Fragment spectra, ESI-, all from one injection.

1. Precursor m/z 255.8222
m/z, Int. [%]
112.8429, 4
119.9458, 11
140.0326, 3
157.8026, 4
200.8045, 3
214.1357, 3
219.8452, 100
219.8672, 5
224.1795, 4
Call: Likely inorganic or metal-containing ion. This scan alone may not settle the call. Elutes at 17.3 min. Energy setting: 25.

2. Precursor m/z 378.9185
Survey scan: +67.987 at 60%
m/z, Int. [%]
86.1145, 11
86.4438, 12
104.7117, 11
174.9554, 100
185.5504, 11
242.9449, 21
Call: Likely inorganic or metal-containing ion. This scan alone may not settle the call. Elutes at 17.2 min. Energy setting: 25.

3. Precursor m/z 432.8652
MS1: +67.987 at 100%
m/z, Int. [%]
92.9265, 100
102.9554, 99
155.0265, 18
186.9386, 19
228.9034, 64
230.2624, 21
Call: Likely inorganic or metal-containing ion. Elutes at 17.2 min. Energy setting: 25.

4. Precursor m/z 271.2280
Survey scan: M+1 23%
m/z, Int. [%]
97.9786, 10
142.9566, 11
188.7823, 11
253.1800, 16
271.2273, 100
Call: Tentative composition C16H31O3-. Elutes at 17.1 min. Energy setting: 25.

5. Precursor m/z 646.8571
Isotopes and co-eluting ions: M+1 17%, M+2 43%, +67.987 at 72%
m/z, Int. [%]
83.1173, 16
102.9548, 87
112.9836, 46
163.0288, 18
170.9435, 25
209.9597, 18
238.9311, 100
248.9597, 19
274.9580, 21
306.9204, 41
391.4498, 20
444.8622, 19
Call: Likely inorganic or metal-containing ion. Elutes at 17.1 min. Energy setting: 25.

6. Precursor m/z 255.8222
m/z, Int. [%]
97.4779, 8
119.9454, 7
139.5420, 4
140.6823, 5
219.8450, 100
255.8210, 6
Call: Likely inorganic or metal-containing ion. This scan alone may not settle the call. Elutes at 17.1 min. Energy setting: 25.

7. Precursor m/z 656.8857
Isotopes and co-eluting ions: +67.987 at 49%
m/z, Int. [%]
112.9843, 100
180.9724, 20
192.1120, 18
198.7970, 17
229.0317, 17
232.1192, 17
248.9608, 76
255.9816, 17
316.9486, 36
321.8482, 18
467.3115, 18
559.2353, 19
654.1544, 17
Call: Likely inorganic or metal-containing ion. Elutes at 17.2 min. Energy setting: 25.

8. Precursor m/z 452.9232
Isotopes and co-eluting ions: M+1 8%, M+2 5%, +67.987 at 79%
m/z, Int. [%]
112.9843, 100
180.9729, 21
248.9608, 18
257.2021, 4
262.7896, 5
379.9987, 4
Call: Likely inorganic or metal-containing ion. Elutes at 17.3 min. Energy setting: 25.

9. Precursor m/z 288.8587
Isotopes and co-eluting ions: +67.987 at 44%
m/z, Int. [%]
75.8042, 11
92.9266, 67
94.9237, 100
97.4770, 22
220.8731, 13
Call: Likely inorganic or metal-containing ion. Elutes at 17.1 min. Energy setting: 25.

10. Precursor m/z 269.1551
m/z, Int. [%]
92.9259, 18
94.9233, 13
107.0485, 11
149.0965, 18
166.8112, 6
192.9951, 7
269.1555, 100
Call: Tentative composition C18H21O2-. The spectrum may be mixed. Elutes at 17.1 min. Energy setting: 25.

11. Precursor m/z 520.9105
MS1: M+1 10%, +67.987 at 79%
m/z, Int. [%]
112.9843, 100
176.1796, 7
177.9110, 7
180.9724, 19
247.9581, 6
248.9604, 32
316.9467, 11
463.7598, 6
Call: Likely inorganic or metal-containing ion. Elutes at 17.2 min. Energy setting: 25.

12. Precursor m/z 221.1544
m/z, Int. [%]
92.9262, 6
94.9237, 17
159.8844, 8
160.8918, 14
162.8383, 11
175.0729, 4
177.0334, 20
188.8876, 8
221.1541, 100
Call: Composition C14H21O2-; not identified further. Possibly formed in the source. The spectrum may be mixed. Elutes at 17.3 min. Energy setting: 25.

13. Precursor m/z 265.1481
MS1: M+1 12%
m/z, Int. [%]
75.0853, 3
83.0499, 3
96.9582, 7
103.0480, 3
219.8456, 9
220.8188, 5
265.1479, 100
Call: Likely inorganic or metal-containing ion. This scan alone may not settle the call. Elutes at 17.2 min. Energy setting: 25.

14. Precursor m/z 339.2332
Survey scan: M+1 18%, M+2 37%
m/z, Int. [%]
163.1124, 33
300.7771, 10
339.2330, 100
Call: Likely formula C23H32O2 ([M-H]-, ion C23H31O2-). Class: Benzene and substituted derivatives. This scan alone may not settle the call. Elutes at 17.3 min. Energy setting: 25.
Candidates for C23H32O2 [M-H]-, with the chance of each: 2,2`-Methylenebis(6-tert-butyl-p-cresol), Cc1cc(Cc2cc(C)cc(C(C)(C)C)c2O)c(O)c(C(C)(C)C)c1 (31%) | Cc1ccc(Cc2ccc(C)c(C(C)(C)C)c2O)c(O)c1C(C)(C)C (5%) | Cc1cc(O)c(C(C)(C)C)cc1Cc1cc(C(C)(C)C)c(O)cc1C (3%) | not listed (61%)
Annotated peaks: 163.1124: C11H15O- loss of C12H16O | 339.2330: C23H31O2- (precursor)

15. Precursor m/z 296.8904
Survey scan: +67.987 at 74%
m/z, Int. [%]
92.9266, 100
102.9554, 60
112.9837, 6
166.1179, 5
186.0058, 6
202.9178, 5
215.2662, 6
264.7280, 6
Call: Likely salt cluster ion: C3H3O6Cl2Na4-. This scan alone may not settle the call. Elutes at 17.1 min. Energy setting: 25.

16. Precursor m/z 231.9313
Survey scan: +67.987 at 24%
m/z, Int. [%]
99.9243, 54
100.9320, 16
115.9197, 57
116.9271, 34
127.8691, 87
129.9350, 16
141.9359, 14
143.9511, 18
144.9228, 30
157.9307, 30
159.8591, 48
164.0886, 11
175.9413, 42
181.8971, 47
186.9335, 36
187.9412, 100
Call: Likely inorganic or metal-containing ion. Elutes at 17.1 min. Energy setting: 25.

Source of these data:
Sample origin: Homo sapiens
Acquired on: Thermo Q Exactive Orbitrap
Study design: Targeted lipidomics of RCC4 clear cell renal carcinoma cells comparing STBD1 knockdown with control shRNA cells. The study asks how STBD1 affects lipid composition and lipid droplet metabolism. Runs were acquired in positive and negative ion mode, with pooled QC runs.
Extract: methanol-chloroform lipid extraction
Genotype: STBD1 knockdown (shSTBD1)
Medium: DMEM with 10% fetal bovine serum
Strain: RCC4
Material: renal cancer cells
Method: negative ion mode
Dataset: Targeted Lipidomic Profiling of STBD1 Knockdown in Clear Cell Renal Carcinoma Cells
